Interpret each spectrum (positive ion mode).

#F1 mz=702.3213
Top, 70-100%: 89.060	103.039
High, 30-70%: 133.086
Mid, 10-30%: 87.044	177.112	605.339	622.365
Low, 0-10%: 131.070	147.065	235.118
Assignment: Losses from the precursor: SO3 to 622.365. Small ions: 147.065 C6H11O4+, 133.086 C6H13O3+, 131.070 C6H11O3+, 103.039 C4H7O3+, 89.060 C4H9O2+, 87.044 C4H7O2+. No confident formula. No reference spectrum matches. RT 262 s.

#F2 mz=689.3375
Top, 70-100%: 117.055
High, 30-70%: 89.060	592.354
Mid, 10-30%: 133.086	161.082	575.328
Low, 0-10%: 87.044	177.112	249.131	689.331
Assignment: Small ions: 133.086 C6H13O3+, 117.055 C5H9O3+, 89.060 C4H9O2+, 87.044 C4H7O2+. No confident formula. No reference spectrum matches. RT 284 s.

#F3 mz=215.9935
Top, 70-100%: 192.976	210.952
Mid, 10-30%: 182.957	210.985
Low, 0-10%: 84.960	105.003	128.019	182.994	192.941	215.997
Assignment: Likely inorganic or metal-containing ion. Estimated probability 0.80. RT 36 s.

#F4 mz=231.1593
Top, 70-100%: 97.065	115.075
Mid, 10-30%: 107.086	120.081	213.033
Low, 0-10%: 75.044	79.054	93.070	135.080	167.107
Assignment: Tentative formulas, best first: C12H23O4+, score 0.62. Top candidate: [M+H]+ of C12H22O4. Under C12H23O4+: fragment formulas: 167.107 C10H15O2+, 135.080 C9H11O+, 115.075 C6H11O2+, 107.086 C8H11+, 97.065 C6H9O+, 93.070 C7H9+, 79.054 C6H7+, 75.044 C3H7O2+. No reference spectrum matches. RT 271 s.

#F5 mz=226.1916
Top, 70-100%: 226.192 [precursor]
High, 30-70%: 100.112 [C6H14N+]
Low, 0-10%: 83.086 [C6H11+]	110.060 [C6H8NO+]	117.139 [C6H17N2+]	139.087 [C7H11N2O+ loss of C5H13N]	194.081	208.097	208.134	209.165 [C12H21N2O+ loss of NH3]
Assignment: Ion C12H24N3O+, likely [M+H]+ of C12H23N3O; structure open. Estimated probability 0.85. RT 136 s.

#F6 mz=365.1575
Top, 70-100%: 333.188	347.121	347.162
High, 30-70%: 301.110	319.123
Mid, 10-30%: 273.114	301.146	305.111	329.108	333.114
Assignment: No confident formula. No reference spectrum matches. RT 199 s.

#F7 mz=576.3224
Top, 70-100%: 103.039 [C4H7O3+]
Mid, 10-30%: 87.044 [C4H7O2+]	89.060 [C4H9O2+]	133.086 [C6H13O3+]	147.066 [C6H11O4+]	235.118 [C10H19O6+]	576.318 [precursor]
Low, 0-10%: 99.044 [C5H7O2+]	103.075 [C5H11O2+]	113.060 [C6H9O2+]
Assignment: Ion C24H50NO14+, likely [M+NH4]+ of C24H46O14; structure open. Estimated probability 0.81. RT 270 s.
Chance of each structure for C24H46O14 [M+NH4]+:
  COC(=O)CCOCCOCCOCCOCCOCCOCCOCCOCCOCCOCC(=O)O: 27%
  O=CCOCCOCCOCCOCCOCCOCCOCCOCCOCCOCCOCC(=O)O: 14%
  CC(=O)OCCOCCOCCOCCOCCOCCOCCOCCOCCOCCOCC(=O)O: 14%
  COC(=O)COCCOCCOCCOCCOCCOCCOCCOCCOCCOCC(=O)OC: 4%
  none of these: 41%

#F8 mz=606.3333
Top, 70-100%: 117.055 [C5H9O3+]
High, 30-70%: 103.039 [C4H7O3+]
Mid, 10-30%: 161.081 [C7H13O4+]
Low, 0-10%: 87.044 [C4H7O2+]	89.060 [C4H9O2+]	103.075 [C5H11O2+]	131.070	133.086 [C6H13O3+]	147.065 [C6H11O4+]	235.118
Assignment: Likely COC(=O)COCCOCCOCCOCCOCCOCCOCCOCCOCCOCCOCC(=O)O (C25H48O15, [M+NH4]+). Class: Carboxylic acids and derivatives. Estimated probability 0.71. RT 315 s.
Chance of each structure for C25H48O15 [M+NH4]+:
  COC(=O)COCCOCCOCCOCCOCCOCCOCCOCCOCCOCCOCC(=O)O: 71%
  none of these: 29%

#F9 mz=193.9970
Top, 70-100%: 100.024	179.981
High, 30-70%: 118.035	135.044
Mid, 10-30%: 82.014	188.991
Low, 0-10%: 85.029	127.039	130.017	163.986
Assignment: Small ions: 127.039 C6H7O3+. No confident formula. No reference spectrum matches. RT 49 s.

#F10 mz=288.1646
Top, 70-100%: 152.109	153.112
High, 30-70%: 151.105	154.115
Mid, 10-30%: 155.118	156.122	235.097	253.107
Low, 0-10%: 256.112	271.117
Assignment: Losses from the precursor: C5H8O4 to 156.122. No confident formula. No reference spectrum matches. RT 203 s.

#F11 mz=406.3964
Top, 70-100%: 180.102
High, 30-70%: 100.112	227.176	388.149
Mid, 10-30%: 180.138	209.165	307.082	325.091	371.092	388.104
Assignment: Small ions: 100.112 C6H14N+. No confident formula. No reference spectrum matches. RT 175 s.

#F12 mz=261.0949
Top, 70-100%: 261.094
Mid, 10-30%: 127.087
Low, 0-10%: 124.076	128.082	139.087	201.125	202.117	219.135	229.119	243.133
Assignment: Small ions: 139.087 C7H11N2O+, 128.082 C5H10N3O+, 127.087 C6H11N2O+, 124.076 C7H10NO+. No confident formula. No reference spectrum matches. RT 54 s.

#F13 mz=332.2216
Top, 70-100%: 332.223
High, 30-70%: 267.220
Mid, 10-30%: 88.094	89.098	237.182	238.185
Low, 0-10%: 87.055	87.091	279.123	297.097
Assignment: Tentative composition C20H30NO3+. RT 236 s.

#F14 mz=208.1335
Top, 70-100%: 208.134 [precursor]
High, 30-70%: 149.060 [C9H9O2+ loss of C3H9N]	190.086	190.122 [C12H16NO+ loss of H2O]
Low, 0-10%: 120.081 [C8H10N+ loss of C4H8O2]	138.066	162.091 [C10H12NO+ loss of C2H6O]	162.128 [C11H16N+ loss of CH2O2]	180.102 [C10H14NO2+ loss of C2H4]	190.050
Assignment: Ion formula C12H18NO2+; adduct and structure open. Estimated probability 0.98. RT 170 s.

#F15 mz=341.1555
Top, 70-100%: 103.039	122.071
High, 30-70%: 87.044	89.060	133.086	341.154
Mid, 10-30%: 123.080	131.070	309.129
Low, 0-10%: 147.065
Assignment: Losses from the precursor: CH4O to 309.129. Small ions: 133.086 C6H13O3+, 131.070 C6H11O3+, 122.071 C6H8N3+, 103.039 C4H7O3+, 89.060 C4H9O2+, 87.044 C4H7O2+. No confident formula. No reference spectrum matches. RT 204 s.

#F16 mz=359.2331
Top, 70-100%: 246.149 [C15H20NO2+]
Mid, 10-30%: 237.144
Low, 0-10%: 100.112	202.104	209.165	228.139	283.133	301.144
Assignment: Ion C21H31N2O3+, likely [M+H]+ of C21H30N2O3; structure open. Estimated probability 0.71. RT 176 s.

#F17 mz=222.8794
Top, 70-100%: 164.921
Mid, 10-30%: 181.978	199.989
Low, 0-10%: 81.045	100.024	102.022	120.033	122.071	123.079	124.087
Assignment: No confident formula. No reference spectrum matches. RT 46 s.

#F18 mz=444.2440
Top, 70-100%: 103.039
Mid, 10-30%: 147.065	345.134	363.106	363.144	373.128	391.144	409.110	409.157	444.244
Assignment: Ion C18H38NO11+, likely [M+NH4]+ of C18H34O11; structure open. RT 228 s.

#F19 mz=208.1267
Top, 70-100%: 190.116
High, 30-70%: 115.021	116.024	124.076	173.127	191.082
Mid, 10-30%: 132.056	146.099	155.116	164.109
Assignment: Losses from the precursor: H2O to 190.116. No confident formula. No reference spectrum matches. RT 278 s.

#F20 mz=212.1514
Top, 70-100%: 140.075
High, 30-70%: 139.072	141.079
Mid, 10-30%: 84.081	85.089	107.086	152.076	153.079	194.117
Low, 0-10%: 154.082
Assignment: Losses from the precursor: C3H9N to 153.079. No confident formula. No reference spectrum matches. RT 238 s.

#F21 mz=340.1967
Top, 70-100%: 114.091	131.070 [C6H11O3+]
Mid, 10-30%: 96.081	103.075 [C5H11O2+]	117.055 [C5H9O3+]	209.165	331.254
Low, 0-10%: 113.107	228.160 [C12H22NO3+]	322.248
Assignment: Tentative composition C14H30NO8+. Estimated probability 0.72. RT 312 s.

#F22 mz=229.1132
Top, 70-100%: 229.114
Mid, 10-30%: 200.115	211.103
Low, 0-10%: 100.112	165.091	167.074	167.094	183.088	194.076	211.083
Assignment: Losses from the precursor: H2O to 211.103, H2O + NH3 to 194.076. Small ions: 100.112 C6H14N+. No confident formula. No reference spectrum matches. RT 196 s.

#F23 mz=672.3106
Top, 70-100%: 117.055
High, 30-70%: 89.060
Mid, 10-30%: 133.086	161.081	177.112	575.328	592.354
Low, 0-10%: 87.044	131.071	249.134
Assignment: Losses from the precursor: SO3 to 592.354. Small ions: 161.081 C7H13O4+, 133.086 C6H13O3+, 117.055 C5H9O3+, 89.060 C4H9O2+. Tentative formulas, best first: C25H54NO17S+, score 0.10. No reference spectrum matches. RT 283 s.

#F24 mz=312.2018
Top, 70-100%: 117.055 [C5H9O3+]
High, 30-70%: 103.039 [C4H7O3+]
Mid, 10-30%: 103.075 [C5H11O2+]	131.070 [C6H11O3+]	295.176 [C13H27O7+ loss of NH3]
Low, 0-10%: 89.060 [C4H9O2+]	101.060	127.075 [C7H11O2+]	161.081 [C7H13O4+]	175.097
Assignment: Tentatively CCOC(=O)COCCOCCOCCOCCOC or a related isomer (C13H26O7, [M+NH4]+). Class: Carboxylic acids and derivatives. Estimated probability 0.50. RT 262 s.
Chance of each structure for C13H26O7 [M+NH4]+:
  CCOCCOCCOCCOCCOCC(=O)OC: 23%
  CCOC(=O)COCCOCCOCCOCCOC: 6%
  none of these: 71%

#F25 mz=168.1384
Top, 70-100%: 84.081 [C5H10N+ loss of C5H8O]	168.138 [precursor]
Low, 0-10%: 122.071	126.055	126.091 [C7H12NO+ loss of C3H6]	140.034	140.070	150.055	150.091
Assignment: Ion C10H18NO+, likely [M+H]+ of C10H17NO; structure open. Estimated probability 0.73. RT 79 s.
Chance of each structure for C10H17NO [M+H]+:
  3-methyl-N-pent-4-ynylbutanamide, C#CCCCNC(=O)CC(C)C: 5%
  N-pent-4-ynylpentanamide, C#CCCCNC(=O)CCCC: 5%
  none of these: 90%

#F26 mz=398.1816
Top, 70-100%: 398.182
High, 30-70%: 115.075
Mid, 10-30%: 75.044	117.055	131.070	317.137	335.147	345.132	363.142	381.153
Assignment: Ion C19H28NO8+, likely [M+NH4]+ of C19H24O8; structure open. RT 311 s.

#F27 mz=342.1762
Top, 70-100%: 103.039 [C4H7O3+]
Mid, 10-30%: 147.065 [C6H11O4+]
Low, 0-10%: 87.044 [C4H7O2+]	89.060 [C4H9O2+]	117.055	191.092 [C8H15O5+]	307.119	324.109	324.145	325.134
Assignment: Tentatively COC(=O)COCCOCCOCCOCCOCC(=O)O or a related isomer (C13H24O9, [M+NH4]+). Class: Carboxylic acids and derivatives. Estimated probability 0.50. RT 222 s.
Chance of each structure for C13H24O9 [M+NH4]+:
  COC(=O)COCCOCCOCCOCCOCC(=O)O: 27%
  none of these: 73%

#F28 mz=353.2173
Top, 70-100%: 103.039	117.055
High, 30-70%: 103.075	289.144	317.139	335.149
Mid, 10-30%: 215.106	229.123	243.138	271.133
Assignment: Ion C16H33O8+, likely [M+H]+ of C16H32O8; structure open. RT 317 s.

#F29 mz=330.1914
Top, 70-100%: 295.118
High, 30-70%: 109.065 [C7H9O+]	231.102 [C14H15O3+ loss of C2H13NO3]	235.097 [C13H15O4+ loss of C3H13NO2]	249.112 [C14H17O4+ loss of C2H11NO2]	267.123 [C14H19O5+ loss of C2H9NO]	277.107	294.170 [C16H24NO4+ loss of 2 H2O]	312.183	313.128
Assignment: Ion formula C16H28NO6+; adduct and structure open. Estimated probability 0.99. RT 271 s.

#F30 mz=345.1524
Top, 70-100%: 273.131 [C11H22NaO6+ loss of C3H4O2]	345.152 [precursor]
Low, 0-10%: 95.049	97.065	273.166	282.146	310.137	313.168	327.125	327.168
Assignment: Tentative composition C14H26NaO8+. Estimated probability 0.53. RT 324 s.

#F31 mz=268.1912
Top, 70-100%: 268.191 [precursor]
Mid, 10-30%: 117.055 [C5H9O3+]	186.113 [C9H16NO3+ loss of C6H10]
Low, 0-10%: 103.075 [C5H11O2+]	131.070 [C6H11O3+]	170.113	208.170 [C13H22NO+ loss of C2H4O2]	250.107	250.181 [C15H24NO2+ loss of H2O]	251.150
Assignment: Tentative composition C15H26NO3+. Estimated probability 0.84. RT 235 s.

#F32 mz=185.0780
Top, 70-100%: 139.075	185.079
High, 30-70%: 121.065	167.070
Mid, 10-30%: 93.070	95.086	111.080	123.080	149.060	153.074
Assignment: No confident formula. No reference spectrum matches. RT 225 s.

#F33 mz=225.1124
Top, 70-100%: 225.112 [precursor]
High, 30-70%: 179.107 [C11H15O2+ loss of CH2O2]	207.102 [C12H15O3+ loss of H2O]	207.138
Mid, 10-30%: 107.086 [C8H11+]	119.086 [C9H11+]	123.080 [C8H11O+]	137.096 [C9H13O+ loss of C3H4O3]	161.096 [C11H13O+ loss of CH2O2 + H2O]	165.091 [C10H13O2+ loss of C2H4O2]
Assignment: Ion C12H17O4+, likely [M+H]+ of C12H16O4; structure open. Estimated probability 0.84. RT 321 s.

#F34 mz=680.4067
Top, 70-100%: 117.055 [C5H9O3+]
High, 30-70%: 89.060 [C4H9O2+]	100.112	133.086 [C6H13O3+]	210.149 [C12H20NO2+]
Mid, 10-30%: 182.154 [C11H20NO+]	209.165	210.168	211.153	662.505
Assignment: Tentative composition C29H62NO16+. Estimated probability 0.82. RT 325 s.

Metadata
Source given for the study: environmental samples
Instrument: Q Exactive
Material: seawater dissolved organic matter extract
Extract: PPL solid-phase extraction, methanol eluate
Setting: dark incubation experiment
Study: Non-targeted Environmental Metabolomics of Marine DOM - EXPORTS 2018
